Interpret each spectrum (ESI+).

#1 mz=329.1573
strong (>30%): 255.120 [C11H20NaO5+ (C3H6O2 lost)] 329.157 [C14H26NaO7+ (precursor)]
medium (5-30%): 123.042 [C5H8NaO2+] 137.057 [C6H10NaO2+] 181.084 [C8H14NaO3+] 183.063 [C7H12NaO4+] 195.099 [C9H16NaO3+] 197.079 [C8H14NaO4+]
weak (<5%): 98.984 125.021 [C4H6NaO3+] 138.065 165.052 237.110 [C11H18NaO4+ (C3H8O3 lost)] 239.090 297.130
ID: Ion formula probably C14H26NaO7+. A better scan would help confirm this. Observed at 3.3 min.

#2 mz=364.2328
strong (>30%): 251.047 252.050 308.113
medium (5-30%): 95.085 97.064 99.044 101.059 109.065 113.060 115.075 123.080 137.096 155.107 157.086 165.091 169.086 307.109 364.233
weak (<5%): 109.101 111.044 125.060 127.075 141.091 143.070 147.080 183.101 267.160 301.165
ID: Ion formula probably C17H34NO7+. Much of the strong signal is not assigned to this ion. Observed at 3.1 min.

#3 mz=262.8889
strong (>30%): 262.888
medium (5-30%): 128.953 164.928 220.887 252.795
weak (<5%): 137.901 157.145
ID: Likely inorganic or metal-containing ion. Observed at 0.5 min.

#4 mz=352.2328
strong (>30%): 97.064 [C6H9O+] 99.044 [C5H7O2+] 101.059 [C5H9O2+] 113.059 [C6H9O2+] 116.070 131.070 [C6H11O3+] 160.043 217.063 306.206
medium (5-30%): 90.120 95.086 [C7H11+] 111.081 [C7H11O+] 112.866 114.036 118.027 123.080 [C8H11O+] 125.059 [C7H9O2+] 137.095 [C9H13O+] 156.062 159.012 176.070 [C10H10NO2+] 195.138 211.807 220.043 233.016 245.722 258.282 279.024 334.202 335.107
ID: Composition C16H34NO7+; not identified further. A better scan would help confirm this. Observed at 3.0 min.

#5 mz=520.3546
strong (>30%): 363.172 [C20H28O4P+] 419.234 [C24H36O4P+]
medium (5-30%): 307.109 [C16H20O4P+] 475.297 [C28H44O4P+ (C2H7N lost)]
weak (<5%): 133.086
ID: C30H51NO4P+; most likely C30H47O4P as [M+NH4]+. No structure assigned. Observed at 2.9 min.
Ranked candidates for C30H47O4P [M+NH4]+: 0.37 bis(2,4-ditert-butylphenyl) ethyl phosphate, CCOP(=O)(Oc1ccc(C(C)(C)C)cc1C(C)(C)C)Oc1ccc(C(C)(C)C)cc1C(C)(C)C; 0.63 other

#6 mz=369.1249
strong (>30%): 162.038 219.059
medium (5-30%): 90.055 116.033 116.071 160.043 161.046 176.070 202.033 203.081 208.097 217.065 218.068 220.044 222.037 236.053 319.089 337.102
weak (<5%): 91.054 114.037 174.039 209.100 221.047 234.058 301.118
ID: By mass alone: 116.071 C5H10NO2+, 90.055 C3H8NO2+. Observed at 2.8 min.

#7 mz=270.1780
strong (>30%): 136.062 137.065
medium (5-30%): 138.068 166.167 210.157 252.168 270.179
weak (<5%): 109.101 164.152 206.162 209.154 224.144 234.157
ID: Neutral losses: C2H4O2 to 210.157. Observed at 2.9 min.

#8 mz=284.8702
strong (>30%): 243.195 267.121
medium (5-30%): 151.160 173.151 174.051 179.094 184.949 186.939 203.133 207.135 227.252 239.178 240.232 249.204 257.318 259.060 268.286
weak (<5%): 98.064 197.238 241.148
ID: Likely inorganic or metal-containing ion. A better scan would help confirm this. Observed at 1.5 min.

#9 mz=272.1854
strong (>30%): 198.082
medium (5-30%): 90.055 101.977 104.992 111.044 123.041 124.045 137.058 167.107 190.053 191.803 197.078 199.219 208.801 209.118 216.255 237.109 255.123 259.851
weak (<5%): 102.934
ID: Ion formula probably C14H26NO4+. A better scan would help confirm this. Observed at 3.3 min.

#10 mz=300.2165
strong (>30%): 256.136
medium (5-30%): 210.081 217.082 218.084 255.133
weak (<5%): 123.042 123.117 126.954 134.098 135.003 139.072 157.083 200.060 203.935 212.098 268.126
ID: Ion formula probably C16H30NO4+. A better scan would help confirm this. Much of the strong signal is not assigned to this ion. Observed at 3.3 min.

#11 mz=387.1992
strong (>30%): 181.084 [C8H14NaO3+] 195.099 [C9H16NaO3+] 255.120 [C11H20NaO5+] 313.162 [C14H26NaO6+ (C3H6O2 lost)] 387.199 [C17H32NaO8+ (precursor)]
medium (5-30%): 123.042 [C5H8NaO2+] 137.057 [C6H10NaO2+] 183.063 [C7H12NaO4+] 197.078 [C8H14NaO4+] 239.126 [C11H20NaO4+] 253.141 [C12H22NaO4+]
weak (<5%): 125.020 128.954 138.065 139.073 [C6H12NaO2+] 152.081 179.104 193.120 235.131 237.110 295.152 [C14H24NaO5+ (C3H8O3 lost)] 357.151
ID: C17H32NaO8+; most likely C17H32O8 as [M+Na]+. No structure assigned. Observed at 3.3 min.

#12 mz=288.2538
strong (>30%): 106.086 [C4H12NO2+] 227.201 [C14H27O2+ (C2H7NO lost)] 288.253 [C16H34NO3+ (precursor)]
medium (5-30%): 258.035
weak (<5%): 94.044 157.955 159.798 230.014 266.214
ID: [M+H]+ of C16H33NO3; a weak lead is Lauryl diethanolamide, CCCCCCCCCCCC(=O)N(CCO)CCO or something close to it. Observed at 0.6 min.
Ranked candidates for C16H33NO3 [M+H]+: 0.61 Lauryl diethanolamide, CCCCCCCCCCCC(=O)N(CCO)CCO; 0.39 other

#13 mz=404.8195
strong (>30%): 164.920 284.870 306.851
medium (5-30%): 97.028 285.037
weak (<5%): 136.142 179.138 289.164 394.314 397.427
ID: Likely inorganic or metal-containing ion. Observed at 2.6 min.

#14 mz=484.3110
strong (>30%): 95.085 [C7H11+] 97.065 [C6H9O+] 99.044 [C5H7O2+] 101.059 [C5H9O2+] 113.059 [C6H9O2+] 115.075 [C6H11O2+] 123.080 [C8H11O+] 131.070 [C6H11O3+]
medium (5-30%): 93.069 [C7H9+] 94.876 95.049 [C6H7O+] 97.880 99.080 [C6H11O+] 109.101 [C8H13+] 111.080 [C7H11O+] 114.068 121.101 [C9H13+] 125.060 [C7H9O2+] 136.062 137.096 [C9H13O+] 139.075 [C8H11O2+] 141.091 [C8H13O2+] 155.105 157.086 [C8H13O3+] 165.091 [C10H13O2+] 179.105 181.122 [C11H17O2+] 215.127 [C11H19O4+] 232.731 258.851 392.030 406.772 435.897 479.425 484.308 [C22H46NO10+ (precursor)]
weak (<5%): 105.069 [C8H9+]
ID: C22H46NO10+; most likely C22H42O10 as [M+NH4]+. No structure assigned. Observed at 3.2 min.

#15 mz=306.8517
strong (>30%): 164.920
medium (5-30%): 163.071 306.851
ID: Likely inorganic or metal-containing ion. Observed at 2.5 min.

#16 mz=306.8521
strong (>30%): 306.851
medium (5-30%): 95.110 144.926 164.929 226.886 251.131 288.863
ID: Likely inorganic or metal-containing ion. A better scan would help confirm this. Observed at 0.5 min.

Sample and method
Source: Homo sapiens
Acquired on: LTQ Orbitrap Velos
Preparation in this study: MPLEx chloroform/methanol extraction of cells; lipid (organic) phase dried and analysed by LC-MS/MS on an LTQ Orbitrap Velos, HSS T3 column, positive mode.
Sample metadata: treatment: icMERS-CoV infection; material: primary lung fibroblasts; method: lipidomics LC-MS/MS, positive mode, HSS T3, LTQ Orbitrap Velos; time: 0 h
Project: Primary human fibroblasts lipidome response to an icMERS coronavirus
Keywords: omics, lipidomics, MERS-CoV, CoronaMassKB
